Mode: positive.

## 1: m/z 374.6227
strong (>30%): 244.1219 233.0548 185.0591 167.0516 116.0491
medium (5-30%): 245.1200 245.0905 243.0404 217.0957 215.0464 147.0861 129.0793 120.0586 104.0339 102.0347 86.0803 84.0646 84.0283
By mass alone: 116.0491 C8H6N+, 104.0339 C3H6NO3+. It comes off at 144 s.

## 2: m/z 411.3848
strong (>30%): 109.1010 [C8H13+]
medium (5-30%): 374.7378 365.2039 312.9341 304.0488 300.0010 269.1263 241.0172 228.8969 224.0753 213.1172 205.1199 181.1316 127.1145 117.0554 115.9673 110.0986 97.0977
Ion formula C26H51O3+; adduct and structure open. A better scan would help confirm this. It comes off at 462 s.

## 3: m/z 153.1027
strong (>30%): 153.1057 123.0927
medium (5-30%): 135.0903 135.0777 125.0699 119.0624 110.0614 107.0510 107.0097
Precursor loses H2O to 135.0903, C2H4 to 125.0699. By mass alone: 135.0903 C8H11N2+, 125.0699 C6H9N2O+. It comes off at 527 s.

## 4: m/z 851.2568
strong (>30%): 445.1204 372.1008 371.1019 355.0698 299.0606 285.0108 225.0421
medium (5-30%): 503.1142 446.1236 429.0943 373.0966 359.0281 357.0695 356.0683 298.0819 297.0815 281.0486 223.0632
Reads as siloxane background ion. It comes off at 531 s.

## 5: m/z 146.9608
strong (>30%): 128.9497 [C2H3Cl2O2+]
medium (5-30%): 146.9574 142.0232 136.9488 130.0121 122.0101 118.9458 107.9496 87.0018 86.0550 78.9929
weak (<5%): 116.9562
Ion formula probably C2H5Cl2O3+. This ion alone may not settle the call. It comes off at 624 s.

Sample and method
Source: Escherichia coli
Mass spectrometer: maXis 4G
This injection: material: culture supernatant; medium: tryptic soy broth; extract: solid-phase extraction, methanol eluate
Project: AMG Bloom Attack
MassIVE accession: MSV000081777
